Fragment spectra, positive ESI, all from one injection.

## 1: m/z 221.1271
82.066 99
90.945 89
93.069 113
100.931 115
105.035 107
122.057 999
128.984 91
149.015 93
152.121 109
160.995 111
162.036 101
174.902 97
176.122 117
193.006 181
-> Best ion formula, uncertain: C10H18N2NaO2+. This spectrum alone may not be enough to confirm it. Retention 64 s.
Assigned peaks: 122.057 C5H9NNaO+; 82.066 C5H8N+

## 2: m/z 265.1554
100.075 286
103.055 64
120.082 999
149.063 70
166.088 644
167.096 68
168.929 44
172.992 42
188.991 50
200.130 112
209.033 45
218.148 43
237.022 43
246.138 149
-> [M+H]+ of C14H20N2O3; a weak lead is 2-(5-aminopentanoylamino)-3-phenylpropanoic acid, NCCCCC(=O)NC(Cc1ccccc1)C(=O)O or something close to it. Retention 67 s.
Assigned peaks: 246.138 C14H18N2O2+•; 120.082 C8H10N+; 103.055 C8H7+; 100.075 C5H10NO+
Ranked candidates for C14H20N2O3 [M+H]+: 2-(5-aminopentanoylamino)-3-phenylpropanoic acid, NCCCCC(=O)NC(Cc1ccccc1)C(=O)O 23%; 2-(4-aminopentanoylamino)-3-phenylpropanoic acid, CC(N)CCC(=O)NC(Cc1ccccc1)C(=O)O 11%; 2-[(4-amino-2-methylbutanoyl)amino]-3-phenylpropanoic acid, CC(CCN)C(=O)NC(Cc1ccccc1)C(=O)O 4%; something else 62%

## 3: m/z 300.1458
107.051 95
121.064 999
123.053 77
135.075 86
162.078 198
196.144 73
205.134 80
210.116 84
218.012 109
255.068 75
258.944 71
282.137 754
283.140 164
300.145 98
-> Best ion formula, uncertain: C14H22NO6+. Retention 69 s.

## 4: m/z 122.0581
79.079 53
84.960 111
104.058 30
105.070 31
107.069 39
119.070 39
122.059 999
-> Best ion formula, uncertain: C5H9NNaO+. This ion alone may not settle the call. Retention 70 s.

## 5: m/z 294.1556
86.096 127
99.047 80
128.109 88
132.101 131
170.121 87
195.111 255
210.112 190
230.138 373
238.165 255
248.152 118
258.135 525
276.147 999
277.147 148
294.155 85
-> Likely formula C12H23NO7 ([M+H]+, ion C12H24NO7+). Retention 75 s.

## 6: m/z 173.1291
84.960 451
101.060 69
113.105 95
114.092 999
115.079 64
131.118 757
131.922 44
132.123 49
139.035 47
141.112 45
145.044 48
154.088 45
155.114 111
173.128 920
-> Likely formula C8H16N2O2 ([M+H]+, ion C8H17N2O2+). This scan alone may not settle the call. Retention 78 s.
Assigned peaks: 173.128 C8H17N2O2+ (precursor); 131.118 C6H15N2O+; 114.092 C6H12NO+; 101.060 C5H9O2+

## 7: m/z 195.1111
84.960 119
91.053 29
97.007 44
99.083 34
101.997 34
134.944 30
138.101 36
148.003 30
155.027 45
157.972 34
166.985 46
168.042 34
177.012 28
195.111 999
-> Composition C8H16N2NaO2+; not identified further. This ion alone may not settle the call. Retention 79 s.

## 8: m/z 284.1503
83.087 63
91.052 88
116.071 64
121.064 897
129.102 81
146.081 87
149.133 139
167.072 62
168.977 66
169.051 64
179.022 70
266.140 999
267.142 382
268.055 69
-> Best ion formula, uncertain: C14H22NO5+. Retention 84 s.

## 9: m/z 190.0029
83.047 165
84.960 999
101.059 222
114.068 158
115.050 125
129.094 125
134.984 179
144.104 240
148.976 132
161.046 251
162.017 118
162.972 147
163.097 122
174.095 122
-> Unassigned. Retention 87 s.

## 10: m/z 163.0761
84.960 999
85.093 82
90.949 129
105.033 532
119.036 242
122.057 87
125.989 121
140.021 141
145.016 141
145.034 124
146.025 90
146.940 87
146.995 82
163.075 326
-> Composition C10H11O2+; not identified further. This scan alone may not settle the call. Much of the strong signal is not assigned to this ion. Retention 90 s.

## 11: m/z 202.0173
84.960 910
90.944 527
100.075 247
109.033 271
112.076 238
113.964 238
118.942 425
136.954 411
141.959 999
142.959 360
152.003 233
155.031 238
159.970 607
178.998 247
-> Losses from the precursor: C3H6 to 159.970. Retention 97 s.

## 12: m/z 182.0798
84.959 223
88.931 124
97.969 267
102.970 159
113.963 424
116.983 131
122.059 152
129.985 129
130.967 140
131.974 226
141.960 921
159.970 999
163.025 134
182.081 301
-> Reads as inorganic or metal-containing ion. This scan alone may not settle the call. Retention 97 s.

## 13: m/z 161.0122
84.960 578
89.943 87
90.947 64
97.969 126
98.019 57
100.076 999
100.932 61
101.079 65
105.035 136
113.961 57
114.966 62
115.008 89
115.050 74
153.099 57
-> Reads as inorganic or metal-containing ion. Retention 105 s.

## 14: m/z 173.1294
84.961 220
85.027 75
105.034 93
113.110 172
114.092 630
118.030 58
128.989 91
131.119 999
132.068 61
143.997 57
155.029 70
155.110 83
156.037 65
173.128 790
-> Likely formula C8H16N2O2 ([M+H]+, ion C8H17N2O2+). Retention 108 s.
Assigned peaks: 173.128 C8H17N2O2+ (precursor); 131.119 C6H15N2O+; 114.092 C6H12NO+

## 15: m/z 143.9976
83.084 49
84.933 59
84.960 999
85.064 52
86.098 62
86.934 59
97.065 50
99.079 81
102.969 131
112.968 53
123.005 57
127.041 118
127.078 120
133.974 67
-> Reads as inorganic or metal-containing ion. This scan alone may not settle the call. Retention 114 s.

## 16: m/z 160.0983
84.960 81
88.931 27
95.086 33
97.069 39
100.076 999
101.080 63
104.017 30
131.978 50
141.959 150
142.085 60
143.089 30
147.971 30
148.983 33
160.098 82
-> Likely formula C7H13NO3 ([M+H]+, ion C7H14NO3+). This scan alone may not settle the call. Retention 114 s.
Assigned peaks: 160.098 C7H14NO3+ (precursor); 100.076 C5H10NO+
Ranked candidates for C7H13NO3 [M+H]+: C2:0 N-Acyl 5-aminovaleric acid, CC(=O)NCCCCC(=O)O 21%; something else 79%

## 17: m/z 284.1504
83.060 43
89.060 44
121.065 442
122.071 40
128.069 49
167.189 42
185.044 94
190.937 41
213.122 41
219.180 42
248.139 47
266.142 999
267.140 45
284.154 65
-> Composition C14H22NO5+; not identified further. This scan alone may not settle the call. Retention 115 s.

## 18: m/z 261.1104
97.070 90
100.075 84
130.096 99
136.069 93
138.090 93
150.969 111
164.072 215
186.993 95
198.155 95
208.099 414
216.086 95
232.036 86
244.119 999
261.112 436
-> No annotation. Retention 119 s.

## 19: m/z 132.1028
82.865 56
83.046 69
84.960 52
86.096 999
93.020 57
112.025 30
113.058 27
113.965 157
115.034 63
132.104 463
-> Composition C6H14NO2+; not identified further. This scan alone may not settle the call. Retention 140 s.

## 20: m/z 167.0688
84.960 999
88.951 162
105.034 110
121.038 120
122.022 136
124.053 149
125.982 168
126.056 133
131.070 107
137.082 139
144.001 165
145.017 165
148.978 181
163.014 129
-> Fragments with one fitting formula: 126.056 C6H8NO2+. Retention 142 s.

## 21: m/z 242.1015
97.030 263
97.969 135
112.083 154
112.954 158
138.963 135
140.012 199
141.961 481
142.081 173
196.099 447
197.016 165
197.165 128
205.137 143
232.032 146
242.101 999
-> Composition C9H17NNaO5+; not identified further. This ion alone may not settle the call. Retention 145 s.

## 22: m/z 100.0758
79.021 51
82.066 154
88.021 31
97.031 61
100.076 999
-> Best ion formula, uncertain: C5H10NO+. This ion alone may not settle the call. Retention 146 s.
Assigned peaks: 100.076 C5H10NO+ (precursor); 82.066 C5H8N+

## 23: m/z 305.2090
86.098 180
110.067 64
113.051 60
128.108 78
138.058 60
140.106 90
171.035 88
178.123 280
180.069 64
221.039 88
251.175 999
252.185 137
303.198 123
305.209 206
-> Fragments with one fitting formula: 128.108 C7H14NO+. Retention 147 s.

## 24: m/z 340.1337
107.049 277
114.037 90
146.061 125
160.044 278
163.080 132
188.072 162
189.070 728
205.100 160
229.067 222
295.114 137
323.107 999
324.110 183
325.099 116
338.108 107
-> [M+H]+ of C15H21N3O4S; best candidate, uncertain: CC1(C)SC(CNC(=O)C(N)c2ccc(O)cc2)NC1C(=O)O. Retention 149 s.
Assigned peaks: 323.107 C15H19N2O4S+; 189.070 C7H13N2O2S+; 188.072 C11H10NO2+; 163.080 C7H15O2S+; 160.044 C6H10NO2S+; 146.061 C9H8NO+; 114.037 C5H8NS+; 107.049 C7H7O+
Ranked candidates for C15H21N3O4S [M+H]+: CC1(C)SC(CNC(=O)C(N)c2ccc(O)cc2)NC1C(=O)O 69%; something else 31%

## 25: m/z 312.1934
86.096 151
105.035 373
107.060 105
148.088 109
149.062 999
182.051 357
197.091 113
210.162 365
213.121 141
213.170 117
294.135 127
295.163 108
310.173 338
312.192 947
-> Composition C15H26N3O4+; not identified further. This scan alone may not settle the call. Retention 152 s.

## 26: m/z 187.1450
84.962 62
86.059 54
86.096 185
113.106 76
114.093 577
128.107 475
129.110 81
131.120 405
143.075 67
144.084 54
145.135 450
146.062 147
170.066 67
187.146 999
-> N-(5-acetamidopentyl)acetamide, CC(=O)NCCCCCNC(C)=O; C9H18N2O2, [M+H]+. No standard was run. This scan alone may not settle the call. Retention 153 s.
Assigned peaks: 145.135 C7H17N2O+; 128.107 C7H14NO+ (piece *CCCCCNC(C)=O); 114.093 C6H12NO+ (piece *CCCCNC(C)=O); 86.096 C5H12N+
Ranked candidates for C9H18N2O2 [M+H]+: N-(5-acetamidopentyl)acetamide, CC(=O)NCCCCCNC(C)=O 93%; something else 7%

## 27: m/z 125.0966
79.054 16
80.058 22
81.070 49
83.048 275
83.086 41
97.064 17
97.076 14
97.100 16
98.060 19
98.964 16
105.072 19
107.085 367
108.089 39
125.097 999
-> Likely formula C8H12O ([M+H]+, ion C8H13O+). This scan alone may not settle the call. Retention 156 s.
Assigned peaks: 125.097 C8H13O+ (precursor); 107.085 C8H11+; 97.064 C6H9O+; 83.086 C6H11+; 81.070 C6H9+; 79.054 C6H7+
Ranked candidates for C8H12O [M+H]+: 3,6-dimethylcyclohex-3-en-1-one, CC1=CCC(C)C(=O)C1 17%; 6-Methyl-3,5-heptadien-2-one, CC(=O)C=CC=C(C)C 16%; 4,6-dimethylcyclohex-3-en-1-one, CC1=CCC(=O)C(C)C1 5%; 3,5,5-trimethyl-2-cyclopenten-1-one, CC1=CC(=O)C(C)(C)C1 3%; something else 59%

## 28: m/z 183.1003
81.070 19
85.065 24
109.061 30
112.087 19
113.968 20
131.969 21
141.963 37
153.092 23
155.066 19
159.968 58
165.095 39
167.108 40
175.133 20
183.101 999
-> Fragments with one fitting formula: 112.087 C5H10N3+, 85.065 C5H9O+, 81.070 C6H9+. Retention 157 s.

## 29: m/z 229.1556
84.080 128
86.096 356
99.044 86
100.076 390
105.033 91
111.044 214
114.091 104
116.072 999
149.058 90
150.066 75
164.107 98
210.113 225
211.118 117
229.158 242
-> Likely formula C11H20N2O3 ([M+H]+, ion C11H21N2O3+). Class: Carboxylic acids and derivatives. Retention 157 s.
Assigned peaks: 229.158 C11H21N2O3+ (precursor); 164.107 C10H14NO+; 116.072 C5H10NO2+; 111.044 C6H7O2+; 105.033 C7H5O+; 100.076 C5H10NO+; 99.044 C5H7O2+

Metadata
Sample origin: Homo sapiens
Mass spectrometer: maXis
Cesarean delivery: No
Material: stool
Treatment: antibiotic use: Never
Clinical group: rotavirus vaccine responder
Extract: 90% ethanol
Title: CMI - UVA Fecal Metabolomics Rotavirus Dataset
Tags: CMI, GNPS, Fecal, Metabolomics
Repository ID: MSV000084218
